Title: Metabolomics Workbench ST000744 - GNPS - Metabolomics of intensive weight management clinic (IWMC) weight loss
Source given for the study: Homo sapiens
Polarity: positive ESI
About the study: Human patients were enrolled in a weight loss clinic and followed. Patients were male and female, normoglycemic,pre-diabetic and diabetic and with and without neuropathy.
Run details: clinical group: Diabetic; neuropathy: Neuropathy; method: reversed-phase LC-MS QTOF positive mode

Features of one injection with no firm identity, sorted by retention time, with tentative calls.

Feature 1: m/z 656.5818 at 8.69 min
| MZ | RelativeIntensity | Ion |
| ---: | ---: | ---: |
| 656.584 | 1000 | precursor |
| 591.377 | 46 |  |
| 551.511 | 25 |  |
| 523.474 | 92 |  |
| 495.440 | 154 | C31H59O4+ |
| 467.411 | 77 | C29H55O4+ |
| 439.381 | 281 |  |
| 411.348 | 146 | C25H47O4+ |
| 383.317 | 301 | C23H43O4+ |
| 309.046 | 30 |  |
Assignment: Composition C39H78NO6+; not identified further. Likely class: Glycerolipids. A better scan would help confirm this. (p = 0.96)

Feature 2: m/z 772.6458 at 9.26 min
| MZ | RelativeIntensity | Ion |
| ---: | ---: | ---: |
| 772.647 | 1000 | precursor |
| 549.487 | 612 | C35H65O4+ |
| 527.412 | 23 |  |
| 501.392 | 155 | C32H53O4+ |
| 499.377 | 181 | C32H51O4+ |
| 473.362 | 24 |  |
| 161.132 | 33 | C12H17+ |
Assignment: Tentative composition C48H86NO6+.

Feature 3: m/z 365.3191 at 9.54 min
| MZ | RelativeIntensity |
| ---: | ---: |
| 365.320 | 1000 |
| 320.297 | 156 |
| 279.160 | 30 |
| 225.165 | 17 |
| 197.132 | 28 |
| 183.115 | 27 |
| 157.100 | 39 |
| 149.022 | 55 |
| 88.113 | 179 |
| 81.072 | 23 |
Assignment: Neutral losses: CH3NO to 320.297. Low-mass fragments fit 88.113 C5H14N+. Formula: undetermined. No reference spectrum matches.

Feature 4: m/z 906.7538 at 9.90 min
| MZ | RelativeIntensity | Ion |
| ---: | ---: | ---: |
| 906.758 | 1000 | precursor |
| 889.735 | 38 |  |
| 888.833 | 19 |  |
| 824.680 | 132 |  |
| 647.498 | 20 |  |
| 621.487 | 14 | C41H65O4+ |
| 609.490 | 29 | C40H65O4+ |
| 587.504 | 24 | C38H67O4+ |
| 585.493 | 29 |  |
| 561.487 | 122 | C36H65O4+ |
Assignment: Composition C58H100NO6+; not identified further. Likely class: Glycerolipids. (p = 0.99)

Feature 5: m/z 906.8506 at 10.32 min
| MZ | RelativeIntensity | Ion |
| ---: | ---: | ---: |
| 906.843 | 1000 | precursor |
| 903.931 | 12 |  |
| 889.735 | 11 |  |
| 888.868 | 19 |  |
| 650.511 | 11 |  |
| 626.615 | 15 |  |
| 577.515 | 26 | C37H69O4+ |
| 102.128 | 216 |  |
| 88.112 | 13 |  |
| 74.097 | 19 |  |
Assignment: Tentative composition C57H112NO6+. Likely class: Glycerolipids. (p = 0.84)

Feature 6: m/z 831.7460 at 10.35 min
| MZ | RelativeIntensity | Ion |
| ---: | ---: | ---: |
| 831.744 | 1000 | precursor |
| 813.738 | 58 |  |
| 603.540 | 33 |  |
| 577.547 | 17 |  |
| 577.515 | 163 | C37H69O4+ |
| 575.498 | 478 |  |
| 551.504 | 292 | C35H67O4+ |
| 549.487 | 189 | C35H65O4+ |
| 501.471 | 21 |  |
| 263.234 | 16 |  |
Assignment: Composition C53H99O6+; not identified further. This ion alone may not settle the call. (p = 0.90)

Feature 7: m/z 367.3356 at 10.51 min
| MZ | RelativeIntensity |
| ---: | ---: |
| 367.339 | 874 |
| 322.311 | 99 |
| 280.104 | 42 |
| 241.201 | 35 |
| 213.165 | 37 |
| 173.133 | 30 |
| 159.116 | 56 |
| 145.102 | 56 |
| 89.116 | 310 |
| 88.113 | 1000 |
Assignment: Low-mass fragments fit 159.116 C12H15+, 88.113 C5H14N+. Formula: undetermined. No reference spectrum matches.

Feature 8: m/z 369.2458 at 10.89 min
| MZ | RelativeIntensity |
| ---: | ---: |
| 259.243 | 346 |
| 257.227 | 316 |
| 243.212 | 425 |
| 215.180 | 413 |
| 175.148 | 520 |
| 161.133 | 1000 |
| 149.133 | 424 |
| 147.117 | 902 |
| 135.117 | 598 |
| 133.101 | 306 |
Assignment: Low-mass fragments fit 161.133 C12H17+, 149.133 C11H17+, 147.117 C11H15+, 135.117 C10H15+, 133.101 C10H13+. Ranked ion formulas (unconfirmed): C21H37O3S+ (96% of fragment height). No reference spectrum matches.

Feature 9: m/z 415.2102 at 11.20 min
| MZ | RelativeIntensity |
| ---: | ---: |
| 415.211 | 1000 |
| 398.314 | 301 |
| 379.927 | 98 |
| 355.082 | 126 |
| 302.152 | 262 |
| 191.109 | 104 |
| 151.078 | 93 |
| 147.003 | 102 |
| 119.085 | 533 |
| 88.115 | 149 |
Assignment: Tentative composition C22H32NaO6+.
